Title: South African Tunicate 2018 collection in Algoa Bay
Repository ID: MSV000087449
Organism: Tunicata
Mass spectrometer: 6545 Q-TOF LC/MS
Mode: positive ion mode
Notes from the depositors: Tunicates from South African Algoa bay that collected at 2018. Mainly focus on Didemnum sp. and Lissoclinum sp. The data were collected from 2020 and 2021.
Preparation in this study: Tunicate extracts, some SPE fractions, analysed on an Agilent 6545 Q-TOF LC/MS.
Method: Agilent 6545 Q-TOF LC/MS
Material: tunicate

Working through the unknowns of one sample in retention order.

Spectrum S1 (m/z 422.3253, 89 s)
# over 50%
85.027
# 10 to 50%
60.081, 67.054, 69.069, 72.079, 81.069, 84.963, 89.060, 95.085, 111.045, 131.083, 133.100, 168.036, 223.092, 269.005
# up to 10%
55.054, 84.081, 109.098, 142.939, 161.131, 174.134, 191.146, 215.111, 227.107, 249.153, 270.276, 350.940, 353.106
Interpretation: Ion formula C25H44NO4+; adduct and structure open.

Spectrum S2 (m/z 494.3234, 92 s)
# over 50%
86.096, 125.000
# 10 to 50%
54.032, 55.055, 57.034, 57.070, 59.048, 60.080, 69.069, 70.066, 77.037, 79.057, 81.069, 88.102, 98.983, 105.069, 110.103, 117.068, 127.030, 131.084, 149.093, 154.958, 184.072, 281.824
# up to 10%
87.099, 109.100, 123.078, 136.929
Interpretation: Tentatively the lipid LPC 16:1 (C24H48NO7P, [M+H]+). (p = 0.60).
Peak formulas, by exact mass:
  57.034: C3H5O+
  57.070: C4H9+
  60.080: C3H10N+
  69.069: C5H9+
  70.066: C4H8N+
  86.096: C5H12N+
  98.983: H4O4P+
  105.069: C8H9+
  109.100: C8H13+
  125.000: C2H6O4P+
  184.072: C5H15NO4P+

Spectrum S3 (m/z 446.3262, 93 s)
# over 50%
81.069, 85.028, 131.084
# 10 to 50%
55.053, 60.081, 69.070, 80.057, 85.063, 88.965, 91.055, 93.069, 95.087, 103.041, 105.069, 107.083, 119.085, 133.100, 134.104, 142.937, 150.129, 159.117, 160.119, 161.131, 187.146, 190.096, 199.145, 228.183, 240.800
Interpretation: Ion formula C27H44NO4+; adduct and structure open.

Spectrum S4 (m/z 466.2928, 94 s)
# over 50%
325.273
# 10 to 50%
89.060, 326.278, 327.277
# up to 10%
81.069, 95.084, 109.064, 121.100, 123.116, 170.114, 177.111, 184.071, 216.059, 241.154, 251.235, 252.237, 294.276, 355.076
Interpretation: Ion formula C22H45NO7P+; adduct and structure open. Class: Glycerophospholipids. This scan alone may not settle the call. (p = 0.96).
Peak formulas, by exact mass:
  81.069: C6H9+
  89.060: C4H9O2+
  121.100: C9H13+
  325.273: C20H37O3+

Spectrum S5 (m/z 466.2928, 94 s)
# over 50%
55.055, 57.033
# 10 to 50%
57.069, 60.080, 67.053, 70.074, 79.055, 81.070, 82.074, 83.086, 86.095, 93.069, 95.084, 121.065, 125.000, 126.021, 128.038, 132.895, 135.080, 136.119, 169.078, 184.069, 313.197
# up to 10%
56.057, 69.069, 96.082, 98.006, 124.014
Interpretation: Ion formula probably C22H45NO7P+. (p = 0.59).
Peak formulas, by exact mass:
  55.055: C4H7+
  57.033: C3H5O+
  57.069: C4H9+
  60.080: C3H10N+
  69.069: C5H9+
  79.055: C6H7+
  81.070: C6H9+
  83.086: C6H11+
  93.069: C7H9+
  121.065: C8H9O+
  125.000: C2H6O4P+
  135.080: C9H11O+

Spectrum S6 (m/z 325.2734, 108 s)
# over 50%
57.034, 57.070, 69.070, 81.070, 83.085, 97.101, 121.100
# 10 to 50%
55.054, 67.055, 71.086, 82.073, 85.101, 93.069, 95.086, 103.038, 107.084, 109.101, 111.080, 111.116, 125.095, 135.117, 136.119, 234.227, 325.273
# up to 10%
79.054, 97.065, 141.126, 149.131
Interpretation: C20H37O3+; most likely C20H38O4 as [M+H-H2O]+. No structure assigned. (p = 0.89).
Peak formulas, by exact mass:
  55.054: C4H7+
  57.034: C3H5O+
  57.070: C4H9+
  67.055: C5H7+
  69.070: C5H9+
  71.086: C5H11+
  79.054: C6H7+
  81.070: C6H9+
  83.085: C6H11+
  85.101: C6H13+
  95.086: C7H11+
  97.065: C6H9O+
  97.101: C7H13+
  103.038: C4H7O3+
  109.101: C8H13+
  111.080: C7H11O+
  111.116: C8H15+
  121.100: C9H13+
  125.095: C8H13O+
  135.117: C10H15+
  325.273: C20H37O3+ precursor

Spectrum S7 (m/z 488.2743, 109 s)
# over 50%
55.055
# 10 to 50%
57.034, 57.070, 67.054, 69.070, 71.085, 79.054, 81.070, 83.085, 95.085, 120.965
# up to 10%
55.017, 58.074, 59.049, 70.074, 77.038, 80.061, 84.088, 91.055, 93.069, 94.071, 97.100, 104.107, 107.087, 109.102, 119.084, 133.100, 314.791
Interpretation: Likely the lipid LPE 17:1 (C22H44NO7P, [M+Na]+). This ion alone may not settle the call. (p = 0.76).
Peak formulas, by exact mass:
  55.017: C3H3O+
  55.055: C4H7+
  57.034: C3H5O+
  57.070: C4H9+
  67.054: C5H7+
  69.070: C5H9+
  71.085: C5H11+
  77.038: C6H5+
  79.054: C6H7+
  81.070: C6H9+
  83.085: C6H11+
  91.055: C7H7+
  93.069: C7H9+
  95.085: C7H11+
  109.102: C8H13+

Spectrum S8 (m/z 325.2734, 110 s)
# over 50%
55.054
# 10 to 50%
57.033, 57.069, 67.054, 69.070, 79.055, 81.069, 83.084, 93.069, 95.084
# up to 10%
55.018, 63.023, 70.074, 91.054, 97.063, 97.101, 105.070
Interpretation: Tentatively the lipid MG 17:1 (C20H38O4, [M+H-H2O]+). (p = 0.75).
Peak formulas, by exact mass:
  55.018: C3H3O+
  55.054: C4H7+
  57.033: C3H5O+
  57.069: C4H9+
  67.054: C5H7+
  69.070: C5H9+
  79.055: C6H7+
  91.054: C7H7+
  93.069: C7H9+
  97.101: C7H13+
  105.070: C8H9+

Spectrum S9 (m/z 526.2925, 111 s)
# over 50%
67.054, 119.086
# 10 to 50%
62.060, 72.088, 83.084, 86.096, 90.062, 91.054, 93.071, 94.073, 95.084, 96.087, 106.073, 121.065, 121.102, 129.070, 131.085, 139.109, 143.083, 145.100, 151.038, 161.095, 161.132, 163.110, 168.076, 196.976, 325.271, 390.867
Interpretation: Tentatively the lipid LPE 22:6 (C27H44NO7P, [M+H]+). This scan alone may not settle the call. (p = 0.60).
Peak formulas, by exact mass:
  62.060: C2H8NO+
  67.054: C5H7+
  86.096: C5H12N+
  91.054: C7H7+
  93.071: C7H9+
  119.086: C9H11+
  121.065: C8H9O+
  121.102: C9H13+
  129.070: C10H9+
  131.085: C10H11+
  161.132: C12H17+

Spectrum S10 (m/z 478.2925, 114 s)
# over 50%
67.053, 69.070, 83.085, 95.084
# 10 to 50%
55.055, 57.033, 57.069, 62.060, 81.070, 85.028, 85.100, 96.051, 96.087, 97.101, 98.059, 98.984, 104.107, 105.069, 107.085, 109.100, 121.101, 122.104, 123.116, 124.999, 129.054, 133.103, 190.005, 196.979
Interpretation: Tentatively the lipid LPE 18:2 (C23H44NO7P, [M+H]+). This scan alone may not settle the call. (p = 0.52).
Peak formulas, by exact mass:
  55.055: C4H7+
  57.033: C3H5O+
  57.069: C4H9+
  62.060: C2H8NO+
  67.053: C5H7+
  69.070: C5H9+
  81.070: C6H9+
  83.085: C6H11+
  85.028: C4H5O2+
  85.100: C6H13+
  97.101: C7H13+
  98.984: H4O4P+
  104.107: C5H14NO+
  107.085: C8H11+
  121.101: C9H13+
  123.116: C9H15+
  129.054: C6H9O3+

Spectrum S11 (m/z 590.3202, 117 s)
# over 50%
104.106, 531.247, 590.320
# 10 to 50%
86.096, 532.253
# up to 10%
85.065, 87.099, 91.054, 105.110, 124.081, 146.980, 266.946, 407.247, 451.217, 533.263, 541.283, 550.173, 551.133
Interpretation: Tentatively the lipid LPC 22:6 (C30H50NO7P, [M+Na]+). (p = 0.66).
Peak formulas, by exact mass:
  86.096: C5H12N+
  104.106: C5H14NO+
  531.247: C27H41NaO7P+
  533.263: C27H43NaO7P+
  590.320: C30H50NNaO7P+ precursor

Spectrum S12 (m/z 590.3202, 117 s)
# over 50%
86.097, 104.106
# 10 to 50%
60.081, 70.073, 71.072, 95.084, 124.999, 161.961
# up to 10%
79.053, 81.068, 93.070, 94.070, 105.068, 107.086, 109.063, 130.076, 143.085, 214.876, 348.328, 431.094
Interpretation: Tentatively the lipid LPC 22:6 (C30H50NO7P, [M+Na]+). This ion alone may not settle the call. (p = 0.56).
Peak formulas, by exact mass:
  60.081: C3H10N+
  86.097: C5H12N+
  93.070: C7H9+
  104.106: C5H14NO+
  109.063: C5H10NaO+
  348.328: C23H42NO+

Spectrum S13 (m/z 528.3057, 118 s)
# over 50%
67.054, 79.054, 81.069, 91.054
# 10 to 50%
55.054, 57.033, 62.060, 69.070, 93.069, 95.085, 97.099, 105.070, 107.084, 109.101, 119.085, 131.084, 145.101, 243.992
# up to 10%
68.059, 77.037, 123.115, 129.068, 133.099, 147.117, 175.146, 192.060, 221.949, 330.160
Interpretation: Likely the lipid LPE 22:5 (C27H46NO7P, [M+H]+). This scan alone may not settle the call. (p = 0.78).
Peak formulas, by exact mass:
  55.054: C4H7+
  57.033: C3H5O+
  62.060: C2H8NO+
  67.054: C5H7+
  69.070: C5H9+
  79.054: C6H7+
  81.069: C6H9+
  91.054: C7H7+
  93.069: C7H9+
  95.085: C7H11+
  105.070: C8H9+
  109.101: C8H13+
  119.085: C9H11+
  145.101: C11H13+
  147.117: C11H15+

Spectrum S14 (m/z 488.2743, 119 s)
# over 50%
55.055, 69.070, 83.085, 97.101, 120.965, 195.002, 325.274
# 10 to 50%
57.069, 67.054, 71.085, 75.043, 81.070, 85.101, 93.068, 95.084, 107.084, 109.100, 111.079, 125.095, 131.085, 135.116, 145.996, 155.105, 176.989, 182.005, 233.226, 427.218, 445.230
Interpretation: Small ions: 135.116 C10H15+, 131.085 C10H11+, 97.101 C7H13+, 85.101 C6H13+, 83.085 C6H11+, 81.070 C6H9+, 75.043 C3H7O2+, 71.085 C5H11+, 69.070 C5H9+, 67.054 C5H7+, 57.069 C4H9+, 55.055 C4H7+.

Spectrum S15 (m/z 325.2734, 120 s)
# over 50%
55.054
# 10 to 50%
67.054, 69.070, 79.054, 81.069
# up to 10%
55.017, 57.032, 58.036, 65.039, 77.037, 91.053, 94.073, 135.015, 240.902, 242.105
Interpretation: C20H37O3+; most likely C20H36O3 as [M+H]+. No structure assigned. (p = 0.72).
Peak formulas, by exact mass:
  55.017: C3H3O+
  55.054: C4H7+
  65.039: C5H5+
  67.054: C5H7+
  69.070: C5H9+
  79.054: C6H7+

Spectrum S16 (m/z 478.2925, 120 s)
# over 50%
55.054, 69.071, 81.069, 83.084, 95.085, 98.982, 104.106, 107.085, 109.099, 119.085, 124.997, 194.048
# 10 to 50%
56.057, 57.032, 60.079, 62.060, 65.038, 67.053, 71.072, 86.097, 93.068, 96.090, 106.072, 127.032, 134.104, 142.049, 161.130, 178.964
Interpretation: Ion formula C23H45NO7P+; adduct and structure open. This scan alone may not settle the call.

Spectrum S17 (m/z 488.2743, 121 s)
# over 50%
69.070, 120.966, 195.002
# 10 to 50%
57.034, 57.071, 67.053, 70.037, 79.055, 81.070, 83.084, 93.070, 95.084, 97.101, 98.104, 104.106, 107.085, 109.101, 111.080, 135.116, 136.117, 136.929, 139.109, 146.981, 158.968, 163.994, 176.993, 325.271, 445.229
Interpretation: C22H44NNaO7P+; most likely C22H44NO7P as [M+Na]+. No structure assigned. Class: Glycerophospholipids. This scan alone may not settle the call. (p = 0.87).
Peak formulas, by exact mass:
  57.034: C3H5O+
  69.070: C5H9+
  79.055: C6H7+
  81.070: C6H9+
  93.070: C7H9+
  97.101: C7H13+
  107.085: C8H11+
  109.101: C8H13+
  111.080: C7H11O+
  135.116: C10H15+
  139.109: C7H16NaO+
  146.981: C2H5NaO4P+
  176.993: C3H7NaO5P+
  195.002: C3H9NaO6P+
  325.271: C18H38NaO3+

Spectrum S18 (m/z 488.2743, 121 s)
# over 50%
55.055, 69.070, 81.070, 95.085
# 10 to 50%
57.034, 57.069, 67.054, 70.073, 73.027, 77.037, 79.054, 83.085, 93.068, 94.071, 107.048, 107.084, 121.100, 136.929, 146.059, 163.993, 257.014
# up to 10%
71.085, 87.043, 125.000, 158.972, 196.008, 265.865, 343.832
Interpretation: Ion formula probably C22H44NNaO7P+. This ion alone may not settle the call. (p = 0.81).
Peak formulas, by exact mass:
  55.055: C4H7+
  57.034: C3H5O+
  57.069: C4H9+
  67.054: C5H7+
  69.070: C5H9+
  71.085: C5H11+
  73.027: C3H5O2+
  79.054: C6H7+
  81.070: C6H9+
  83.085: C6H11+
  87.043: C4H7O2+
  95.085: C7H11+

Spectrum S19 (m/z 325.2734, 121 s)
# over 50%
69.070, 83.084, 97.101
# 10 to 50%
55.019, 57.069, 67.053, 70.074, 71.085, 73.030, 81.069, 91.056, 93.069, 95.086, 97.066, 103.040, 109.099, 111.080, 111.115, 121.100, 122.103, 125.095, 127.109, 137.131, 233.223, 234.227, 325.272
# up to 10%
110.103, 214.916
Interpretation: Ion formula C20H37O3+; adduct and structure open. This scan alone may not settle the call.
